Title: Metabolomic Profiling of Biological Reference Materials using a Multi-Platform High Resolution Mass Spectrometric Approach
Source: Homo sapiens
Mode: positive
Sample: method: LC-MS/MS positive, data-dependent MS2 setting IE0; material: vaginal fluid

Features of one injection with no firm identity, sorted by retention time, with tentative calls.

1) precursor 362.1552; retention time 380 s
187.108:100[C8H15N2O3+] 148.060:34[C5H10NO4+] 215.103:26[C9H15N2O4+] 72.081:20[C4H10N+] 263.087:11[C9H15N2O7+ (C5H9NO lost)] 169.097:5[C8H13N2O2+] 130.050:4 102.055:3 247.129:3 245.076:3 127.086:2 84.044:2
-> [M+H]+ of C14H23N3O8; a weak lead is Asp-Val-Glu, CC(C)C(NC(=O)C(N)CC(=O)O)C(=O)NC(CCC(=O)O)C(=O)O or something close to it. (p = 0.53).
Candidates for C14H23N3O8 [M+H]+, with the chance of each: Asp-Val-Glu, CC(C)C(NC(=O)C(N)CC(=O)O)C(=O)NC(CCC(=O)O)C(=O)O (42%); Val-Asp-Glu, CC(C)C(N)C(=O)NC(CC(=O)O)C(=O)NC(CCC(=O)O)C(=O)O (7%); something else (51%)

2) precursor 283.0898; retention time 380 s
283.091:100[precursor] 154.047:25[C5H9NNaO3+] 170.042:22[C5H9NNaO4+] 152.032:15[C5H7NNaO3+] 186.019:7 86.097:7[C5H12N+] 265.080:7 191.043:5[C7H8N2NaO3+ (C3H8O3 lost)] 70.065:3[C4H8N+] 254.156:3 130.952:2 54.990:2
-> Ion formula probably C10H16N2NaO6+. Another ion of the same compound would help confirm this. (p = 0.80)

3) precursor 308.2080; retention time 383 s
112.087:100[C5H10N3+] 209.140:66[C10H17N4O+ (C5H9NO lost)] 290.196:12 308.206:10[precursor] 95.060:8[C5H7N2+] 70.065:7[C4H8N+] 197.129:5[C10H17N2O2+] 92.080:5 221.139:4 169.133:4[C9H17N2O+] 72.081:4 195.088:3 152.057:3
-> Likely formula C15H25N5O2 ([M+H]+, ion C15H26N5O2+). (p = 0.82).
Candidates for C15H25N5O2 [M+H]+, with the chance of each: CC(C)C(N)C(=O)N1CCCC1C(=O)NCCc1cnc[nH]1 (in silico) (8%); CC1NC(=O)NC1CCCCCC(=O)NCCc1cnc[nH]1 (in silico) (5%); something else (87%)

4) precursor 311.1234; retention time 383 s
136.076:100[C8H10NO+] 311.123:11[precursor] 148.060:11[C5H10NO4+] 84.044:3 276.086:2 147.044:2
-> [M+H]+ of C14H18N2O6; a weak lead is tyrosylglutamic acid, NC(Cc1ccc(O)cc1)C(=O)NC(CCC(=O)O)C(=O)O or something close to it. Likely class: Carboxylic acids and derivatives. (p = 0.55).
Candidates for C14H18N2O6 [M+H]+, with the chance of each: tyrosylglutamic acid, NC(Cc1ccc(O)cc1)C(=O)NC(CCC(=O)O)C(=O)O (55%); something else (45%)

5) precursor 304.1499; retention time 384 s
72.081:100[C4H10N+] 205.082:78[C7H13N2O5+ (C5H9NO lost)] 148.061:44[C5H10NO4+] 175.119:30 157.097:26[C7H13N2O2+] 116.070:10[C5H10NO2+] 287.133:10 187.071:9[C7H11N2O4+] 129.102:9[C6H13N2O+] 269.123:9 70.065:9[C4H8N+] 286.151:8 84.044:8[C4H6NO+] 130.050:7[C5H8NO3+]
-> [M+H]+ of C12H21N3O6; a weak lead is Val-Gly-Glu, CC(C)C(N)C(=O)NCC(=O)NC(CCC(=O)O)C(=O)O or something close to it. (p = 0.61).
Candidates for C12H21N3O6 [M+H]+, with the chance of each: Val-Gly-Glu, CC(C)C(N)C(=O)NCC(=O)NC(CCC(=O)O)C(=O)O (61%); Val-Glu-Gly, CC(C)C(N)C(=O)NC(CCC(=O)O)C(=O)NCC(=O)O (3%); something else (36%)

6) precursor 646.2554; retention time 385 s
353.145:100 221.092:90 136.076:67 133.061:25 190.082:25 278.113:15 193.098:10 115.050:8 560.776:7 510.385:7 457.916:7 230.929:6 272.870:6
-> Small ions: 136.076 C8H10NO+, 115.050 C4H7N2O2+.

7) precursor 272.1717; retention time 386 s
272.172:100[precursor] 175.119:38[C6H15N4O2+ (C5H7NO lost)] 70.065:11[C4H8N+] 255.145:9[C11H19N4O3+ (NH3 lost)] 254.161:4[C11H20N5O2+ (H2O lost)] 140.082:4[C6H10N3O+] 158.092:3[C6H12N3O2+] 112.087:3[C5H10N3+] 115.087:2[C5H11N2O+] 60.056:2 180.967:2 116.070:2[C5H10NO2+] 213.124:2[C10H17N2O3+ (CH5N3 lost)] 157.109:1
-> [M+H]+ of C11H21N5O3; probably Prolylarginine, N=C(N)NCCCC(NC(=O)C1CCCN1)C(=O)O or a near isomer. (p = 0.71).
Candidates for C11H21N5O3 [M+H]+, with the chance of each: Prolylarginine, N=C(N)NCCCC(NC(=O)C1CCCN1)C(=O)O (31%); something else (69%)

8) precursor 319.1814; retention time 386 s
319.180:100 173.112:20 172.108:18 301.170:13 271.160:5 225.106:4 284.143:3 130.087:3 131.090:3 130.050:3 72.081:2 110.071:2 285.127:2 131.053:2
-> Ion formula probably C12H24N5O5+. The selected precursor is its M+1 isotope peak.

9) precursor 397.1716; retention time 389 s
136.076:100[C8H10NO+] 181.097:43[C9H13N2O2+] 292.129:32[C14H18N3O4+] 275.103:16[C14H15N2O4+] 216.098:11[C8H14N3O4+] 217.083:9[C8H13N2O5+] 234.108:7[C8H16N3O5+] 85.028:6[C4H5O2+] 127.039:5[C6H7O3+] 147.044:5[C9H7O2+] 397.171:4[precursor] 380.147:4 258.076:4 264.134:4
-> [M+H]+ of C17H24N4O7; probably Tyr-Gln-Ser, NC(=O)CCC(NC(=O)C(N)Cc1ccc(O)cc1)C(=O)NC(CO)C(=O)O or a near isomer. (p = 0.75).
Candidates for C17H24N4O7 [M+H]+, with the chance of each: Tyr-Gln-Ser, NC(=O)CCC(NC(=O)C(N)Cc1ccc(O)cc1)C(=O)NC(CO)C(=O)O (75%); something else (25%)

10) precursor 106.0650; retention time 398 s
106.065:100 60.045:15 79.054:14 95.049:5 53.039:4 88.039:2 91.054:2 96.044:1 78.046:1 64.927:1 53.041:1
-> Ion formula probably C7H8N+.

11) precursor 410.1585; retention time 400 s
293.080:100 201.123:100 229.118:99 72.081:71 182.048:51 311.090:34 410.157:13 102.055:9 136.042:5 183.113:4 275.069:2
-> Candidate ion formulas, none certain: C15H28N3O8S+ (98% of fragment height). Small ions: 102.055 C4H8NO2+, 72.081 C4H10N+.

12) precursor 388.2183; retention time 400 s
86.096:100[C5H12N+] 242.150:67[C11H20N3O3+] 131.118:40[C6H15N2O+] 147.076:40[C5H11N2O3+] 225.123:22[C11H17N2O3+] 258.108:19[C10H16N3O5+] 257.124:15[C10H17N4O4+] 130.050:11[C5H8NO3+] 388.219:8[precursor] 275.135:7[C10H19N4O5+] 214.155:5[C10H20N3O2+] 175.119:5[C6H15N4O2+] 208.097:4[C11H14NO3+] 241.082:4[C10H13N2O5+]
-> [M+H]+ of C16H29N5O6; a weak lead is Leu-Gln-Gln, CC(C)CC(N)C(=O)NC(CCC(N)=O)C(=O)NC(CCC(N)=O)C(=O)O or something close to it. Likely class: Polypeptides. (p = 0.52).
Candidates for C16H29N5O6 [M+H]+, with the chance of each: Leu-Gln-Gln, CC(C)CC(N)C(=O)NC(CCC(N)=O)C(=O)NC(CCC(N)=O)C(=O)O (18%); something else (82%)

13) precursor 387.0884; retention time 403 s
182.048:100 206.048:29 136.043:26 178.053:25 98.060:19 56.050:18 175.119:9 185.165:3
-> Candidate ion formulas, none certain: C12H23N2O8S2+ (85% of fragment height). Small ions: 98.060 C5H8NO+, 56.050 C3H6N+.

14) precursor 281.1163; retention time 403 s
235.111:100[C9H19N2O3S+ (CH2O2 lost)] 281.116:63[precursor] 136.043:62[C4H10NO2S+] 56.050:57[C3H6N+] 118.086:19[C5H12NO2+] 72.081:11[C4H10N+] 190.089:8[C8H16NO2S+ (C2H5NO3 lost)] 263.106:5[C10H19N2O4S+ (H2O lost)] 110.096:3 121.084:2
-> [M+H]+ of C10H20N2O5S; a weak lead is CC(C)C(NC(=O)C(N)CCS(C)(=O)=O)C(=O)O or something close to it. Likely class: Carboxylic acids and derivatives. (p = 0.57).
Candidates for C10H20N2O5S [M+H]+, with the chance of each: CC(C)C(NC(=O)C(N)CCS(C)(=O)=O)C(=O)O (57%); something else (43%)

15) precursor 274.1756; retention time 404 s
171.149:100[C9H19N2O+] 72.081:88[C4H10N+] 199.144:42[C10H19N2O2+ (C2H5NO2 lost)] 175.108:29[C7H15N2O3+ (C5H9NO lost)] 274.176:26[precursor] 144.102:20[C7H14NO2+] 161.128:18[C7H17N2O2+] 129.102:13[C6H13N2O+] 84.081:7[C5H10N+] 70.065:4 86.060:3 114.055:3 55.054:2
-> [M+H]+ of C12H23N3O4; a weak lead is Val-Val-Gly, CC(C)C(N)C(=O)NC(C(=O)NCC(=O)O)C(C)C or something close to it. (p = 0.56).
Candidates for C12H23N3O4 [M+H]+, with the chance of each: Val-Val-Gly, CC(C)C(N)C(=O)NC(C(=O)NCC(=O)O)C(C)C (56%); something else (44%)

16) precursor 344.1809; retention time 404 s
169.133:100[C9H17N2O+] 70.065:71[C4H8N+] 197.128:62[C10H17N2O2+] 344.180:29[precursor] 247.128:20[C10H19N2O5+ (C5H7NO lost)] 148.060:7[C5H10NO4+] 72.081:5[C4H10N+] 184.153:5 183.149:2 212.147:2
-> [M+H]+ of C15H25N3O6; a weak lead is Pro-Val-Glu, CC(C)C(NC(=O)C1CCCN1)C(=O)NC(CCC(=O)O)C(=O)O or something close to it. (p = 0.52).
Candidates for C15H25N3O6 [M+H]+, with the chance of each: Pro-Val-Glu, CC(C)C(NC(=O)C1CCCN1)C(=O)NC(CCC(=O)O)C(=O)O (36%); something else (64%)

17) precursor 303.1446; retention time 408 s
156.077:100[C6H10N3O2+] 110.071:72[C5H8N3+] 303.145:41[precursor] 285.134:30[C15H17N4O2+ (H2O lost)] 257.139:13[C14H17N4O+ (CH2O2 lost)] 120.081:10[C8H10N+] 166.061:6[C7H8N3O2+] 138.066:5[C6H8N3O+] 268.108:5[C15H14N3O2+ (H2O + NH3 lost)] 212.118:4[C13H14N3+ (C2H5NO3 lost)] 147.112:3 129.102:2
-> [M+H]+ of C15H18N4O3; a weak lead is Phe-his, NC(Cc1ccccc1)C(=O)NC(Cc1cnc[nH]1)C(=O)O or something close to it. (p = 0.53).
Candidates for C15H18N4O3 [M+H]+, with the chance of each: Phe-his, NC(Cc1ccccc1)C(=O)NC(Cc1cnc[nH]1)C(=O)O (40%); NC(Cc1ccccc1)C(=O)C(c1cnc[nH]1)C(N)C(=O)O (5%); something else (55%)

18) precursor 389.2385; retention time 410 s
147.076:100[C5H11N2O3+] 389.241:56[precursor] 129.102:47[C6H13N2O+] 371.229:34[C17H31N4O5+ (H2O lost)] 84.081:32[C5H10N+] 130.050:30[C5H8NO3+] 215.139:24[C10H19N2O3+] 161.128:24[C7H17N2O2+] 197.129:18[C10H17N2O2+] 240.134:15[C11H18N3O3+] 144.102:12[C7H14NO2+] 243.134:9[C11H19N2O4+] 260.197:9[C12H26N3O3+] 201.123:8[C9H17N2O3+]
-> [M+H]+ of C17H32N4O6; a weak lead is Lys-Glu-Ile, CCC(C)C(NC(=O)C(CCC(=O)O)NC(=O)C(N)CCCCN)C(=O)O or something close to it. Likely class: Polypeptides. (p = 0.51)

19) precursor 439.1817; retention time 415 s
136.076:100[C8H10NO+] 292.129:42[C14H18N3O4+] 181.097:40[C9H13N2O2+] 275.102:15[C14H15N2O4+] 258.108:15[C10H16N3O5+] 259.092:13[C10H15N2O6+] 276.119:9[C10H18N3O6+] 138.055:9[C7H8NO2+] 147.044:6[C9H7O2+] 439.182:5[precursor] 422.157:5[C19H24N3O8+ (NH3 lost)] 264.134:5[C13H18N3O3+] 126.055:4[C6H8NO2+] 148.060:4[C5H10NO4+]
-> [M+H]+ of C19H26N4O8; a weak lead is Tyr-Gln-Glu, NC(=O)CCC(NC(=O)C(N)Cc1ccc(O)cc1)C(=O)NC(CCC(=O)O)C(=O)O or something close to it. (p = 0.62).
Candidates for C19H26N4O8 [M+H]+, with the chance of each: Tyr-Gln-Glu, NC(=O)CCC(NC(=O)C(N)Cc1ccc(O)cc1)C(=O)NC(CCC(=O)O)C(=O)O (62%); something else (38%)

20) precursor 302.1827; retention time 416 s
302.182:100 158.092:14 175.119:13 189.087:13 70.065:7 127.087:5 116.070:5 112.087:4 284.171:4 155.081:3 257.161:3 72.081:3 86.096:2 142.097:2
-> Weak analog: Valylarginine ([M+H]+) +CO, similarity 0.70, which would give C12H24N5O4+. Candidate ion formulas, none certain: C12H24N5O4+ (93% of fragment height). If right, neutral C12H23N5O4, [M+H]+. Under C12H24N5O4+: assigned ions: 284.171 C12H22N5O3+, 257.161 C11H21N4O3+, 189.087 C7H13N2O4+, 175.119 C6H15N4O2+, 158.092 C6H12N3O2+, 155.081 C7H11N2O2+, 142.097 C6H12N3O+, 127.087 C6H11N2O+, 116.070 C5H10NO2+, 112.087 C5H10N3+, 86.096 C5H12N+, 72.081 C4H10N+, 70.065 C4H8N+. Mass differences fit CH3NO to 257.161.

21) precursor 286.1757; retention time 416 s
169.134:100[C9H17N2O+] 70.065:97[C4H8N+] 197.128:60[C10H17N2O2+ (C3H7NO2 lost)] 286.176:35[precursor] 187.108:19[C8H15N2O3+ (C5H9NO lost)] 189.123:15[C8H17N2O3+ (C5H7NO lost)] 72.081:11[C4H10N+] 129.102:4[C6H13N2O+] 258.021:4 86.096:3 84.081:3 85.028:3 218.035:3 173.092:2
-> [M+H]+ of C13H23N3O4; a weak lead is Pro-Val-Ala, CC(NC(=O)C(NC(=O)C1CCCN1)C(C)C)C(=O)O or something close to it. (p = 0.67).
Candidates for C13H23N3O4 [M+H]+, with the chance of each: Pro-Val-Ala, CC(NC(=O)C(NC(=O)C1CCCN1)C(C)C)C(=O)O (67%); something else (33%)

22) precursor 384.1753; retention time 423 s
237.123:100[C12H17N2O3+] 136.076:86[C8H10NO+] 192.102:66[C11H14NO2+] 265.118:54[C13H17N2O4+] 185.092:37[C8H13N2O3+] 221.113:35[C8H17N2O5+] 348.155:25[C17H22N3O5+ (2 H2O lost)] 203.102:17[C8H15N2O4+] 120.065:14[C4H10NO3+] 74.060:11[C3H8NO+] 366.165:9[C17H24N3O6+ (H2O lost)] 202.086:8[C12H12NO2+] 247.107:5[C13H15N2O3+] 231.097:5[C9H15N2O5+]
-> Likely formula C17H25N3O7 ([M+H]+, ion C17H26N3O7+). (p = 0.72).
Candidates for C17H25N3O7 [M+H]+, with the chance of each: Thr-Tyr-Thr, CC(O)C(N)C(=O)NC(Cc1ccc(O)cc1)C(=O)NC(C(=O)O)C(C)O (14%); Thr-Thr-Tyr, CC(O)C(N)C(=O)NC(C(=O)NC(Cc1ccc(O)cc1)C(=O)O)C(C)O (8%); Tyr-Thr-Thr, CC(O)C(NC(=O)C(NC(=O)C(N)Cc1ccc(O)cc1)C(C)O)C(=O)O (6%); something else (72%)

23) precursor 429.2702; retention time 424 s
215.139:100[C10H19N2O3+] 175.119:48[C6H15N4O2+] 70.065:43[C4H8N+] 116.071:40[C5H10NO2+] 158.093:34[C6H12N3O2+] 172.108:29[C7H14N3O2+] 227.058:27[C13H9NO3+•] 129.102:22[C6H13N2O+] 84.081:19[C5H10N+] 313.740:15 213.124:15[C10H17N2O3+] 112.087:14[C5H10N3+] 72.081:11[C4H10N+] 84.913:11
-> Ion formula probably C20H37N4O6+. (p = 0.55)

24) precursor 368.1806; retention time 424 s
235.144:100[C13H19N2O2+] 136.076:75[C8H10NO+] 263.139:23[C14H19N2O3+] 72.081:18[C4H10N+] 205.118:6[C8H17N2O4+] 86.096:5[C5H12N+] 187.108:3 350.171:2
-> Likely formula C17H25N3O6 ([M+H]+, ion C17H26N3O6+). (p = 0.97).
Candidates for C17H25N3O6 [M+H]+, with the chance of each: Val-Tyr-Ser, CC(C)C(N)C(=O)NC(Cc1ccc(O)cc1)C(=O)NC(CO)C(=O)O (30%); something else (70%)

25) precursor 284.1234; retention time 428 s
209.092:100[C10H13N2O3+ (C2H5NO2 lost)] 70.065:97[C4H8N+] 181.097:65[C9H13N2O2+] 76.039:13[C2H6NO2+] 244.166:12 129.102:12[C6H13N2O+] 173.092:11[C7H13N2O3+] 226.155:8 169.097:8[C8H13N2O2+] 84.044:7[C4H6NO+] 141.102:7[C7H13N2O+] 213.123:7[C10H17N2O3+ (C2HNO2 lost)] 187.108:6[C8H15N2O3+ (C4H3NO2 lost)] 84.081:6[C5H10N+]
-> Likely formula C12H17N3O5 ([M+H]+, ion C12H18N3O5+). (p = 0.86).
Candidates for C12H17N3O5 [M+H]+, with the chance of each: O=C(O)CNC(=O)C1CCCN1C(=O)C1CCC(=O)N1 (in silico) (16%); O=C1CCC(C(=O)NCC(=O)N2CCCC2C(=O)O)N1 (6%); something else (78%)

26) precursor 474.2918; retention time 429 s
215.139:100[C10H19N2O3+] 116.071:46[C5H10NO2+] 260.105:22[C16H12N4+•] 259.102:18 72.081:11[C4H10N+] 70.065:11[C4H8N+] 185.128:8[C9H17N2O2+] 157.133:6[C8H17N2O+] 86.096:5[C5H12N+] 92.080:5 124.154:4 88.090:3 133.878:3 72.084:3
-> Ion formula probably C21H40N5O7+. (p = 0.62)

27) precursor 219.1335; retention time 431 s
132.102:100[C6H14NO2+ (C3H5NO2 lost)] 173.128:90[C8H17N2O2+ (CH2O2 lost)] 173.037:87 60.045:75[C2H6NO+] 86.096:46[C5H12N+] 202.016:32 219.134:28[precursor] 160.005:11 184.005:11 201.123:11[C9H17N2O3+ (H2O lost)] 172.034:10 87.055:5[C3H7N2O+] 128.107:4 156.011:4
-> [M+H]+ of C9H18N2O4; a weak lead is Serylleucine, CC(C)CC(NC(=O)C(N)CO)C(=O)O or something close to it. (p = 0.62).
Candidates for C9H18N2O4 [M+H]+, with the chance of each: Serylleucine, CC(C)CC(NC(=O)C(N)CO)C(=O)O (62%); Ser-Ile, CCC(C)C(NC(=O)C(N)CO)C(=O)O (5%); something else (33%)

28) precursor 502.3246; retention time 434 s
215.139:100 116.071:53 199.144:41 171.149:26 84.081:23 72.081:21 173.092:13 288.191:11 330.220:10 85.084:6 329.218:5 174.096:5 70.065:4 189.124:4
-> Small ions: 173.092 C7H13N2O3+, 171.149 C9H19N2O+, 116.071 C5H10NO2+, 84.081 C5H10N+, 72.081 C4H10N+.

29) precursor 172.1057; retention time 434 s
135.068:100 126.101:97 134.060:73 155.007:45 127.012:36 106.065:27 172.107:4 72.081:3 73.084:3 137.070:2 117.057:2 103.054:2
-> Mass differences fit CH2O2 to 126.101.
